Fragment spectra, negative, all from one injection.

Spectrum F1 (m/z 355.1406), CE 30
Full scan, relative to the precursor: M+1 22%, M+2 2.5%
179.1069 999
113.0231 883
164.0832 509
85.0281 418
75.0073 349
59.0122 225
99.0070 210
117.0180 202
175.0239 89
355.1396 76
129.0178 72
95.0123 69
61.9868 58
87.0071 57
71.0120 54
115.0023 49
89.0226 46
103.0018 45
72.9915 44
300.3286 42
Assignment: Neutral losses: C6H8O6 to 179.1069. Small ions: 87.0071 C3H3O3-, 75.0073 C2H3O3-, 71.0120 C3H3O2-, 59.0122 C2H3O2-. Tentative formulas, best first: C18H19N4O4-, score 0.38; C17H23O8-, score 0.31. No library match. It comes off at 516 s.

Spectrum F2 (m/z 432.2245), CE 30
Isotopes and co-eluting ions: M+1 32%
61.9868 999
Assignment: Tentative formulas, best first: C20H34NO9-, score 0.28. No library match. It comes off at 519 s.

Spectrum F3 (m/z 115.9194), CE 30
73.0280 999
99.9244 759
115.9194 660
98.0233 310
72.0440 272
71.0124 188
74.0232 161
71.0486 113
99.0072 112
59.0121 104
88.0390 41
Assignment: No confident formula. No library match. The spectrum may be mixed. It comes off at 514 s.

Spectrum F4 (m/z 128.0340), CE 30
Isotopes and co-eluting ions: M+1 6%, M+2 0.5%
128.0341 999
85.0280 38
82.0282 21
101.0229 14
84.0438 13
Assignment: Ion formula probably C5H6NO3-. This scan alone may not settle the call. It comes off at 518 s.
Peaks: 128.0341: precursor; 101.0229: C4H5O3- (loss of HCN); 85.0280: C4H5O2- (loss of HNCO); 84.0438: C4H6NO- (loss of CO2); 82.0282: C4H4NO- (loss of CH2O2)

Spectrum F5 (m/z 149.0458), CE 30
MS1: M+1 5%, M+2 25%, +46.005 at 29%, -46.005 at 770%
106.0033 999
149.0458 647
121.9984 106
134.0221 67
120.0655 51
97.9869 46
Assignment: Ion formula probably C6H5N4O-. It comes off at 516 s.
Peaks: 149.0458: precursor; 106.0033: C4N3O- (loss of C2H5N)

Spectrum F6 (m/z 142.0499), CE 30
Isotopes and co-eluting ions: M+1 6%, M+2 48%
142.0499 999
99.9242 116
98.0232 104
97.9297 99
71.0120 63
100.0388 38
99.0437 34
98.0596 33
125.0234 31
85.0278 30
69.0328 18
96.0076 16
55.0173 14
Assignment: Ion formula probably C6H8NO3-. It comes off at 520 s.
Peaks: 142.0499: precursor; 125.0234: C6H5O3- (loss of NH3); 100.0388: C4H6NO2- (loss of C2H2O); 99.0437: C5H7O2- (loss of HNCO); 98.0596: C5H8NO- (loss of CO2); 98.0232: C4H4NO2- (loss of C2H4O); 96.0076: C4H2NO2- (loss of C2H6O); 85.0278: C4H5O2- (loss of C2H3NO); 71.0120: C3H3O2- (loss of C3H5NO); 69.0328: C4H5O- (loss of C2H3NO2); 55.0173: C3H3O- (loss of C3H5NO2)

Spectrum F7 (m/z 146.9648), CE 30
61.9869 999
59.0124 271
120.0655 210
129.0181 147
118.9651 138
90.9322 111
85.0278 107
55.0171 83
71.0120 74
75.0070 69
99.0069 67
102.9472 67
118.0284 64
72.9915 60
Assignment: No confident formula. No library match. The spectrum may be mixed. It comes off at 515 s.

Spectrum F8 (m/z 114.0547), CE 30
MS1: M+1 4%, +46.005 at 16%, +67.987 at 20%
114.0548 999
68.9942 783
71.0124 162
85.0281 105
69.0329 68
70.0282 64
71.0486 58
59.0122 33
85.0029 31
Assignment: Likely formula C5H9NO2 ([M-H]-, ion C5H8NO2-). It comes off at 512 s.

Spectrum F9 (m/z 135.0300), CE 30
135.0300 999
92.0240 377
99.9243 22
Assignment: The ion is C5H3N4O-. This scan alone may not settle the call. The spectrum may be mixed. It comes off at 522 s.
Peaks: 135.0300: precursor; 92.0240: C4H2N3- (loss of HNCO)

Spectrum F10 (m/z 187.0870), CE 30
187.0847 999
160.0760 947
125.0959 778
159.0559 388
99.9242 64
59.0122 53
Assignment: Ion formula probably C11H11N2O-. The spectrum may be mixed. It comes off at 514 s.
Peaks: 187.0847: precursor; 160.0760: C10H10NO- (loss of HCN); 159.0559: C9H7N2O- (loss of C2H4)

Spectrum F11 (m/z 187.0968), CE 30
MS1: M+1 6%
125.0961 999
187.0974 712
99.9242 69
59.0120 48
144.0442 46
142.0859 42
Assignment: Tentatively Azelaic acid, O=C(O)CCCCCCCC(=O)O (C9H16O4, [M-H]-). Class: Fatty Acyls. It comes off at 521 s.
Ranked candidates for C9H16O4 [M-H]-: Azelaic acid, O=C(O)CCCCCCCC(=O)O (0.54); 3-ethylheptanedioic acid, CCC(CCCC(=O)O)CC(=O)O (0.06); 3,4-dimethylheptanedioic acid, CC(CCC(=O)O)C(C)CC(=O)O (0.05); none of these (0.35)
Peaks: 187.0974: precursor; 125.0961: C8H13O- (loss of CH2O3); 59.0120: C2H3O2-

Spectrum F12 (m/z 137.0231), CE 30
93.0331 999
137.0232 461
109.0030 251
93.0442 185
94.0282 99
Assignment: Neutral losses: CO2 to 93.0331. Tentative formulas, best first: C7H5O3-, score 0.69. The first would be C7H6O3 as [M-H]-. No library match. The spectrum may be mixed. It comes off at 524 s.

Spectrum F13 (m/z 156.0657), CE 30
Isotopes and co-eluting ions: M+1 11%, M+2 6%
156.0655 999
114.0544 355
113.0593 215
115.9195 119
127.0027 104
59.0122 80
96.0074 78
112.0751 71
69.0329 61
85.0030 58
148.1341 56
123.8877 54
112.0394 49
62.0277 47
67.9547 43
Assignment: Ion formula probably C7H10NO3-. It comes off at 518 s.
Peaks: 156.0655: precursor; 114.0544: C5H8NO2- (loss of C2H2O); 113.0593: C6H9O2- (loss of HNCO); 112.0751: C6H10NO- (loss of CO2); 112.0394: C5H6NO2- (loss of C2H4O); 96.0074: C4H2NO2- (loss of C3H8O); 69.0329: C4H5O- (loss of C3H5NO2); 59.0122: C2H3O2- (loss of C5H7NO)

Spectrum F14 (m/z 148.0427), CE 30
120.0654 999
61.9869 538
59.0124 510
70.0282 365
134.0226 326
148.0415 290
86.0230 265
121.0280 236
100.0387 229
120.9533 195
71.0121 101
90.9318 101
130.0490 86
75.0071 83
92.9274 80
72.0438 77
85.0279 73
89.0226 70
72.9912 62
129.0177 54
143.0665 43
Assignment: Neutral losses: CH4S to 100.0387. Small ions: 86.0230 C3H4NO2-, 72.0438 C3H6NO-, 71.0121 C3H3O2-, 70.0282 C3H4NO-, 59.0124 C2H3O2-. No confident formula. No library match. It comes off at 519 s.

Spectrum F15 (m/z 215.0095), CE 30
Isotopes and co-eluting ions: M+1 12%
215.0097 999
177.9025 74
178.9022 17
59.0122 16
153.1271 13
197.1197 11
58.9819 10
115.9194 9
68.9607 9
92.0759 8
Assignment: Likely inorganic or metal-containing ion. It comes off at 523 s.

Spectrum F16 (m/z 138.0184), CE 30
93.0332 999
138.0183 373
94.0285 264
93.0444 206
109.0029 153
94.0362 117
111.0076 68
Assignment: The ion is C6H4NO3-. The spectrum may be mixed. It comes off at 521 s.

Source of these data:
Source: Mus musculus
Acquired on: Thermo Q Exactive Orbitrap
Sample metadata: strain: C57BL/6; method: negative mode; material: kidney; treatment: unilateral ischemia-reperfusion (UIR); time: day 21 after surgery; chromatography: Reversed phase; ACQUITY UPLC® HSS T3 column
Project: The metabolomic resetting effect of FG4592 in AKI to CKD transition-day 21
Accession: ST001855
